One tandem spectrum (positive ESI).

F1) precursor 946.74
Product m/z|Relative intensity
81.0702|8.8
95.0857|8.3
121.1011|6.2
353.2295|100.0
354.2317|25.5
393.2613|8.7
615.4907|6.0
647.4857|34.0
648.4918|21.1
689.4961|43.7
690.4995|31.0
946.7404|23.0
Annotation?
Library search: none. Formula: undetermined. Small ions: 121.1011 C9H13+, 95.0857 C7H11+, 81.0702 C6H9+. It comes off at 10.6 min.

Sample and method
Source: Euphorbiaceae
Acquired on: Q-Exactive Plus
Preparation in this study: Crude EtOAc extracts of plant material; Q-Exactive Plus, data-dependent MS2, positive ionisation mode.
Setting: New Caledonia
Extract: ethyl acetate
Material: plant crude extract
Method: Q-Exactive Plus, ddMS2, positive mode
Dataset: New Caledonian Euphorbiaceae part1
